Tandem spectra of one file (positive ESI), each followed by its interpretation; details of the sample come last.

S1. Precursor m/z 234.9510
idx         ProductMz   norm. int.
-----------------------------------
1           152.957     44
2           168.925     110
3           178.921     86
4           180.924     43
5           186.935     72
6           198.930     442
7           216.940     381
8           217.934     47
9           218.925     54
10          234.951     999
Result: Reads as inorganic or metal-containing ion. Estimated probability 0.80. tR 0.1 min.

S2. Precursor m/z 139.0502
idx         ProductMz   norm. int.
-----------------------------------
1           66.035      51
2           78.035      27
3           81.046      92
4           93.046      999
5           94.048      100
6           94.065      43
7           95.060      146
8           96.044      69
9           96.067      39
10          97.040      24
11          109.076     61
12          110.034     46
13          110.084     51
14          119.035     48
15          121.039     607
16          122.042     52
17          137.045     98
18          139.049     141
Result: Likely Urocanic acid, O=C(O)C=Cc1cnc[nH]1 (C6H6N2O2, [M+H]+). Likely class: Azoles. Estimated probability 0.81. tR 0.3 min.
Structure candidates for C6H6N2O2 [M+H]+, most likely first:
Urocanic acid, O=C(O)C=Cc1cnc[nH]1 81%
2-(1H-pyrimidin-6-ylidene)acetic acid, O=C(O)C=C1C=CN=CN1 6%
none of these 13%
Fragment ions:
121.039 C6H5N2O+ loss of H2O
96.044 C5H6NO+ loss of HNCO
95.060 C5H7N2+ loss of CO2
93.046 C5H5N2+ loss of CH2O2
81.046 C4H5N2+ loss of C2H2O2

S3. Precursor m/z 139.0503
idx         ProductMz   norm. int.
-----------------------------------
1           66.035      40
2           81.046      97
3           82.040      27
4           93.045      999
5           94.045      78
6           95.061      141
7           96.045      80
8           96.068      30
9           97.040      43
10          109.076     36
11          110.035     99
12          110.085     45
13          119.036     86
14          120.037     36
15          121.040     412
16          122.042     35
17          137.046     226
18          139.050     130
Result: Likely Urocanic acid, O=C(O)C=Cc1cnc[nH]1 (C6H6N2O2, [M+H]+). Likely class: Azoles. Estimated probability 0.83. tR 0.3 min.
Structure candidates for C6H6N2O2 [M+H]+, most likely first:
Urocanic acid, O=C(O)C=Cc1cnc[nH]1 83%
2-(1H-pyrimidin-6-ylidene)acetic acid, O=C(O)C=C1C=CN=CN1 6%
none of these 11%
Fragment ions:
121.040 C6H5N2O+ loss of H2O
97.040 C4H5N2O+ loss of C2H2O
96.045 C5H6NO+ loss of HNCO
95.061 C5H7N2+ loss of CO2
93.045 C5H5N2+ loss of CH2O2
81.046 C4H5N2+ loss of C2H2O2

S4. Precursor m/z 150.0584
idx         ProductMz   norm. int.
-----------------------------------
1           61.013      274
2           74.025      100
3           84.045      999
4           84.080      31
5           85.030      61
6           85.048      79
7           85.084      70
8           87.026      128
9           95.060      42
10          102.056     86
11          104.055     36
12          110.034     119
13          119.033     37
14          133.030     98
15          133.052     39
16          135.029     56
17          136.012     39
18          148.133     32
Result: The ion is C5H12NO2S+. Likely class: Carboxylic acids and derivatives. A better scan would help confirm this. Estimated probability 0.98. tR 0.3 min.
Fragment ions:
102.056 C4H8NO2+ loss of CH4S
87.026 C4H7S+ loss of CH5NO2
84.045 C4H6NO+ loss of CH6OS
74.025 C2H4NO2+ loss of C3H8S

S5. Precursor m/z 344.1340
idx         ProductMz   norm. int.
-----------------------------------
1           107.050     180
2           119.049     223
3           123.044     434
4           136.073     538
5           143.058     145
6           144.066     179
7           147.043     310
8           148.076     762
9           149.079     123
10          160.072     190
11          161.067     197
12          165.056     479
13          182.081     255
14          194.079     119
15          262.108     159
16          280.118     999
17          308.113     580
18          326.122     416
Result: Likely N-Fructosyl tyrosine, O=C(O)C(Cc1ccc(O)cc1)NCC1(O)OC(CO)C(O)C1O or a close isomer (C15H21NO8, [M+H]+). Likely class: Carboxylic acids and derivatives. Estimated probability 0.79. tR 0.6 min.
Structure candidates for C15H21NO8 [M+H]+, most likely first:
N-(1-deoxy-fructopyranos-1-yl)-tyrosine betaine, O=C(O)C(Cc1ccc(O)cc1)NCC1(O)OCC(O)C(O)C1O 16%
N-Fructosyl tyrosine, O=C(O)C(Cc1ccc(O)cc1)NCC1(O)OC(CO)C(O)C1O 16%
O=C(O)C(Cc1ccc(O)cc1)NCC(=O)C(O)C(O)C(O)CO 4%
none of these 64%
Fragment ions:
326.122 C15H20NO7+ loss of H2O
308.113 C15H18NO6+ loss of 2 H2O
280.118 C14H18NO5+ loss of CH2O2 + H2O
262.108 C14H16NO4+ loss of CH6O4
182.081 C9H12NO3+
148.076 C9H10NO+
147.043 C9H7O2+
144.066 C6H10NO3+
123.044 C7H7O2+
119.049 C8H7O+
107.050 C7H7O+

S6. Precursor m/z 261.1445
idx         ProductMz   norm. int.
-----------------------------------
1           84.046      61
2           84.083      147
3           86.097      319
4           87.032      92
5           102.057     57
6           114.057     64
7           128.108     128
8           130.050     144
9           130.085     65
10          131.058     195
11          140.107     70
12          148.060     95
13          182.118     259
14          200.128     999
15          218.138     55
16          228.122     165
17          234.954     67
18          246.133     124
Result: Ion formula probably C11H21N2O5+. Estimated probability 0.86. tR 0.8 min.
Fragment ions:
218.138 C10H20NO4+ loss of HNCO
200.128 C10H18NO3+ loss of CH3NO2
182.118 C10H16NO2+ loss of CH5NO3
148.060 C5H10NO4+
140.107 C8H14NO+
130.085 C6H12NO2+
130.050 C5H8NO3+
86.097 C5H12N+

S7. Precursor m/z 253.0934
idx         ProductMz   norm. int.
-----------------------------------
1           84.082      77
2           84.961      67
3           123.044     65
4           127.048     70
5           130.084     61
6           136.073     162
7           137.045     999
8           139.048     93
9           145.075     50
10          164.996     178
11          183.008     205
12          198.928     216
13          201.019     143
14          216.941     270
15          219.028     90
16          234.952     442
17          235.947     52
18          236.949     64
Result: The ion is C10H13N4O4+. A better scan would help confirm this. Some main peaks are unassigned, so the spectrum may be mixed. tR 0.8 min.

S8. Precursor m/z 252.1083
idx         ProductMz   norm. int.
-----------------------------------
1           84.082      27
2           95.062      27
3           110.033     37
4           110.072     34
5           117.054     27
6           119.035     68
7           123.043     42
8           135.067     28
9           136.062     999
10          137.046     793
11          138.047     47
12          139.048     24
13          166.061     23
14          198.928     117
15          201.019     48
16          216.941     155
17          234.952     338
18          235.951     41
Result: [M+H]+ of C10H13N5O3; best candidate, uncertain: Deoxyadenosine, Nc1ncnc2c1ncn2C1CC(O)C(CO)O1. Estimated probability 0.62. tR 0.9 min.
Structure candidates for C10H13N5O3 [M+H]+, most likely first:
Deoxyadenosine, Nc1ncnc2c1ncn2C1CC(O)C(CO)O1 62%
cordycepin, Nc1ncnc2c1ncn2C1OC(CO)CC1O 5%
5'-deoxyadenosine, CC1OC(n2cnc3c(N)ncnc32)C(O)C1O 4%
none of these 29%
Fragment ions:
137.046 C5H5N4O+
136.062 C5H6N5+
123.043 C7H7O2+
119.035 C5H3N4+

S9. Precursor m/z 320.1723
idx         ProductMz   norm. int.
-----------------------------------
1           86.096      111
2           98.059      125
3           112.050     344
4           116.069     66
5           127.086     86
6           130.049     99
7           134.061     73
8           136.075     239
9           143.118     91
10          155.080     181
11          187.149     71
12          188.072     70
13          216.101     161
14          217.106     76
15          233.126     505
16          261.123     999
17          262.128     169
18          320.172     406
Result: [M+H]+ of C15H21N5O3; a weak lead is N=C(N)NCCCC1NC(=O)C(Cc2ccc(O)cc2)NC1=O or something close to it. Estimated probability 0.67. tR 0.9 min.
Structure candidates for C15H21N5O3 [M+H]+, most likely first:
N=C(N)NCCCC1NC(=O)C(Cc2ccc(O)cc2)NC1=O 67%
none of these 33%
Fragment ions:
320.172 precursor
261.123 C14H17N2O3+ loss of CH5N3
216.101 C11H12N4O+•
155.080 C5H9N5O+•
143.118 C7H15N2O+
136.075 C8H10NO+
134.061 C8H8NO+
130.049 C5H8NO3+
127.086 C6H11N2O+
112.050 C4H6N3O+
98.059 C5H8NO+
86.096 C5H12N+

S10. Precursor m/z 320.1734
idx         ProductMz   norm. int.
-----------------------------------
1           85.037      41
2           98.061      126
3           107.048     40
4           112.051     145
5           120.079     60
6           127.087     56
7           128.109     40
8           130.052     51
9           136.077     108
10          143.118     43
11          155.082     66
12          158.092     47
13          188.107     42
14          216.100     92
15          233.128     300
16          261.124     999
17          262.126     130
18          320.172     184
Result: [M+H]+ of C15H21N5O3; a weak lead is N=C(N)NCCCC1NC(=O)C(Cc2ccc(O)cc2)NC1=O or something close to it. Estimated probability 0.64. tR 0.9 min.
Structure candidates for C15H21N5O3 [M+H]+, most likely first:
N=C(N)NCCCC1NC(=O)C(Cc2ccc(O)cc2)NC1=O 64%
none of these 36%
Fragment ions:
320.172 precursor
261.124 C14H17N2O3+ loss of CH5N3
233.128 C13H17N2O2+ loss of C2H5N3O
188.107 C12H14NO+
158.092 C6H12N3O2+
155.082 C7H11N2O2+
143.118 C7H15N2O+
127.087 C6H11N2O+
112.051 C4H6N3O+
98.061 C5H8NO+

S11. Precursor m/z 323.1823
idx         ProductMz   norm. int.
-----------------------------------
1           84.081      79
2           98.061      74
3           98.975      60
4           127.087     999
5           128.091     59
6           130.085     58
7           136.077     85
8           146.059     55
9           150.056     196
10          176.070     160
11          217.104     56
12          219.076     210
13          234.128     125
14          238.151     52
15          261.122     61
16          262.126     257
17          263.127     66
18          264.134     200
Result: Ion formula probably C14H23N6O3+. Estimated probability 0.58. tR 1.1 min.
Fragment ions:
264.134 C13H18N3O3+ loss of CH5N3
219.076 C11H11N2O3+
217.104 C6H13N6O3+
176.070 C10H10NO2+
146.059 C9H8NO+
127.087 C6H11N2O+
98.061 C5H8NO+
84.081 C5H10N+

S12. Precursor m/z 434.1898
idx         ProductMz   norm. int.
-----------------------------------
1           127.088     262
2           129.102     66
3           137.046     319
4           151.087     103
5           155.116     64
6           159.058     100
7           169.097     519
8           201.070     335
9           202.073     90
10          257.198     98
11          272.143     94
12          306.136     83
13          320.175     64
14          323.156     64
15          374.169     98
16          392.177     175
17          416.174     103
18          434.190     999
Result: Ion C17H32N5O4S2+, likely [M+H]+ of C17H31N5O4S2; structure open. A better scan would help confirm this. Estimated probability 0.76. tR 1.1 min.
Fragment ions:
434.190 precursor
392.177 C15H30N5O3S2+ loss of C2H2O
323.156 C12H27N4O2S2+
320.175 C12H26N5O3S+
272.143 C12H22N3O2S+
257.198 C12H25N4O2+
169.097 C8H13N2O2+
159.058 C6H11N2OS+
151.087 C8H11N2O+
129.102 C6H13N2O+

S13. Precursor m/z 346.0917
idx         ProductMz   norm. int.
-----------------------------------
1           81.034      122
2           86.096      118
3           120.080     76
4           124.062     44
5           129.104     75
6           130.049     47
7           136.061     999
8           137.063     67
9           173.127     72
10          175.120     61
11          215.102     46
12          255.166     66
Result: Ion C11H17N5O6P+, likely [M+H]+ of C11H16N5O6P; structure open. Estimated probability 0.82. tR 1.2 min.
Structure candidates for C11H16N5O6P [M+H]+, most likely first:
COC1CC(n2cnc3c(N)ncnc32)OC1COP(=O)(O)O 18%
COP(=O)(O)OCC1OC(n2cnc3c(N)ncnc32)CC1O 14%
none of these 68%
Fragment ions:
86.096 C5H12N+
81.034 C5H5O+

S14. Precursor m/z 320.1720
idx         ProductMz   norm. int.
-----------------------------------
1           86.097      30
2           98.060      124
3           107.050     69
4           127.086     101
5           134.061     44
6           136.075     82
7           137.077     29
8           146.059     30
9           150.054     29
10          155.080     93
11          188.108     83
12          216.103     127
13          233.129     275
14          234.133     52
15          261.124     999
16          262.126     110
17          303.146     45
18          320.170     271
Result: [M+H]+ of C15H21N5O3; a weak lead is N=C(N)NCCCC1NC(=O)C(Cc2ccc(O)cc2)NC1=O or something close to it. Estimated probability 0.69. tR 1.2 min.
Structure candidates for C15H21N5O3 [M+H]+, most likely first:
N=C(N)NCCCC1NC(=O)C(Cc2ccc(O)cc2)NC1=O 69%
none of these 31%
Fragment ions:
320.170 precursor
303.146 C15H19N4O3+ loss of NH3
261.124 C14H17N2O3+ loss of CH5N3
233.129 C13H17N2O2+ loss of C2H5N3O
216.103 C13H14NO2+
188.108 C12H14NO+
136.075 C8H10NO+
127.086 C6H11N2O+
107.050 C7H7O+
98.060 C5H8NO+

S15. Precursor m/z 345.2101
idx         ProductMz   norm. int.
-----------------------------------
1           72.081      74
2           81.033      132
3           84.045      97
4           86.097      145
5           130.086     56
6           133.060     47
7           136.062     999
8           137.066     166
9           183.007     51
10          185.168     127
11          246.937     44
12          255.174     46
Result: By mass alone: 136.062 C5H6N5+, 130.086 C6H12NO2+, 86.097 C5H12N+, 81.033 C5H5O+, 72.081 C4H10N+. Possible markers: 136.062 (protonated adenine). tR 1.3 min.

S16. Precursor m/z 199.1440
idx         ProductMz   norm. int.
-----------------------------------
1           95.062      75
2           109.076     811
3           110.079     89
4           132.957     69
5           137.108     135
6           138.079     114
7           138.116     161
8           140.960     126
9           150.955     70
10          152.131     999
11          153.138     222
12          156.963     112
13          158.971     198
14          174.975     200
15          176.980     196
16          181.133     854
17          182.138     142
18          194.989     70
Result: Ion formula probably C10H19N2O2+. This spectrum alone may not be enough to confirm it. Estimated probability 0.81. tR 1.6 min.
Fragment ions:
181.133 C10H17N2O+ loss of H2O
153.138 C9H17N2+ loss of CH2O2
138.079 C7H10N2O+•
137.108 C8H13N2+ loss of C2H6O2
109.076 C6H9N2+ loss of C4H10O2

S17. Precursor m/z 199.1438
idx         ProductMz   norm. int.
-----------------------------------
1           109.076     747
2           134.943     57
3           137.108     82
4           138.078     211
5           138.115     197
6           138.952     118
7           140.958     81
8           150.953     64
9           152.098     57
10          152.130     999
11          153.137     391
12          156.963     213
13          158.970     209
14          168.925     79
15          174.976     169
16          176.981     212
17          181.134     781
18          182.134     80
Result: Ion formula probably C10H19N2O2+. This spectrum alone may not be enough to confirm it. Estimated probability 0.81. tR 1.6 min.
Fragment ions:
181.134 C10H17N2O+ loss of H2O
138.078 C7H10N2O+•
137.108 C8H13N2+ loss of C2H6O2
109.076 C6H9N2+ loss of C4H10O2

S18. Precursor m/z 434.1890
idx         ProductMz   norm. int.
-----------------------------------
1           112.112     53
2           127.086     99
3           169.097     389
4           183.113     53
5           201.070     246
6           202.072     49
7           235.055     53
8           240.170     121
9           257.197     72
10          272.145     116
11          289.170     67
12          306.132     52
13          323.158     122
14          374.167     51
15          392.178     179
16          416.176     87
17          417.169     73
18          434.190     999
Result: Ion C17H32N5O4S2+, likely [M+H]+ of C17H31N5O4S2; structure open. A better scan would help confirm this. Estimated probability 0.79. tR 1.6 min.
Fragment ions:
434.190 precursor
392.178 C15H30N5O3S2+ loss of C2H2O
374.167 C15H28N5O2S2+ loss of C2H4O2
257.197 C12H25N4O2+
240.170 C12H22N3O2+
183.113 C9H15N2O2+
169.097 C8H13N2O2+
127.086 C6H11N2O+
112.112 C7H14N+

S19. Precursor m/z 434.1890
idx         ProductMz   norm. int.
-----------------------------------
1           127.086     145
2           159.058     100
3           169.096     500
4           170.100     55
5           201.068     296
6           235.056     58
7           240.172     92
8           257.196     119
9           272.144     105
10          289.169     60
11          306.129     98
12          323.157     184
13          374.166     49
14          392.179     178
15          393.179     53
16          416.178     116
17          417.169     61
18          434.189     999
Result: Ion C17H32N5O4S2+, likely [M+H]+ of C17H31N5O4S2; structure open. Likely class: Carboxylic acids and derivatives. Estimated probability 0.84. tR 1.9 min.
Fragment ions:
434.189 precursor
416.178 C17H30N5O3S2+ loss of H2O
392.179 C15H30N5O3S2+ loss of C2H2O
323.157 C12H27N4O2S2+
289.169 C12H25N4O2S+
235.056 C8H15N2O2S2+
201.068 C8H13N2O2S+
159.058 C6H11N2OS+
127.086 C6H11N2O+

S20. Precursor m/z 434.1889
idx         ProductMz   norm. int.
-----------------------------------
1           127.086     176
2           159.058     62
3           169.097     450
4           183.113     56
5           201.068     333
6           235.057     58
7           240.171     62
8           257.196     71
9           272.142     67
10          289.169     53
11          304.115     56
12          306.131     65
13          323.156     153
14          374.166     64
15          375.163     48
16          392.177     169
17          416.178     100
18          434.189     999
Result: Ion C17H32N5O4S2+, likely [M+H]+ of C17H31N5O4S2; structure open. A better scan would help confirm this. Estimated probability 0.81. tR 1.9 min.
Fragment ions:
434.189 precursor
416.178 C17H30N5O3S2+ loss of H2O
392.177 C15H30N5O3S2+ loss of C2H2O
323.156 C12H27N4O2S2+
306.131 C12H24N3O2S2+
304.115 C12H22N3O2S2+
289.169 C12H25N4O2S+
272.142 C12H22N3O2S+
240.171 C12H22N3O2+
183.113 C9H15N2O2+
169.097 C8H13N2O2+
127.086 C6H11N2O+

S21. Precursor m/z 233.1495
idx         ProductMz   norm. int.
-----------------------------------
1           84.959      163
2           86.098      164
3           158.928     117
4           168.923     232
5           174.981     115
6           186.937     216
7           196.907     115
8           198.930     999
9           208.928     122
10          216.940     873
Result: The ion is C10H21N2O4+. A better scan would help confirm this. Some main peaks are unassigned, so the spectrum may be mixed. tR 1.9 min.

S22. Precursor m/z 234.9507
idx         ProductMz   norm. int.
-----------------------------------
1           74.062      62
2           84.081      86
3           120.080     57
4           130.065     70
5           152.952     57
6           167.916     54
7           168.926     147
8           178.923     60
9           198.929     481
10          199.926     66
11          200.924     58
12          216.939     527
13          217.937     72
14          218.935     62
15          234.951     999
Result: Reads as inorganic or metal-containing ion. Estimated probability 0.80. tR 2.0 min.

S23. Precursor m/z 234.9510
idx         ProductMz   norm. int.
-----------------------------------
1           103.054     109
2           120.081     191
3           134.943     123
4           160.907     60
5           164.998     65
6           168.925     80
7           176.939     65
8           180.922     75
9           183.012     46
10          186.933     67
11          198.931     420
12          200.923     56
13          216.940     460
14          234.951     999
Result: Reads as inorganic or metal-containing ion. Estimated probability 0.80. tR 2.2 min.

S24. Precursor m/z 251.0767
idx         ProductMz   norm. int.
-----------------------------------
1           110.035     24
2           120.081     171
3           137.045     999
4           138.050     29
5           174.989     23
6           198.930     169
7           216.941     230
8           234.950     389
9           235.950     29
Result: Ion formula probably C10H11N4O4+. Estimated probability 0.65. tR 2.4 min.
Structure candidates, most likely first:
O=c1[nH]cnc2c1ncn2C1C=C(O)C(CO)O1 as [M+H]+ (in silico) 10%
Inosine, O=c1nc[nH]c2c1ncn2C1OC(CO)C(O)C1O as [M+H-H2O]+ 7%
O=c1[nH]cnc2c1ncn2C1OC(CO)=CC1O as [M+H]+ 7%
none of these 76%
Fragment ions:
137.045 C5H5N4O+

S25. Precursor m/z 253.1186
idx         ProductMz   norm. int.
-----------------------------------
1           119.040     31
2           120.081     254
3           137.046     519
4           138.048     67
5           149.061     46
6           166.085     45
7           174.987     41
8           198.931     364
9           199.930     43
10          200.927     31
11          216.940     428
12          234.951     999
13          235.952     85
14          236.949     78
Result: Ion formula probably C12H17N2O4+. Some main peaks are unassigned, so the spectrum may be mixed. tR 2.6 min.

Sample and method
Sample origin: Mus musculus
Instrument: maXis
Study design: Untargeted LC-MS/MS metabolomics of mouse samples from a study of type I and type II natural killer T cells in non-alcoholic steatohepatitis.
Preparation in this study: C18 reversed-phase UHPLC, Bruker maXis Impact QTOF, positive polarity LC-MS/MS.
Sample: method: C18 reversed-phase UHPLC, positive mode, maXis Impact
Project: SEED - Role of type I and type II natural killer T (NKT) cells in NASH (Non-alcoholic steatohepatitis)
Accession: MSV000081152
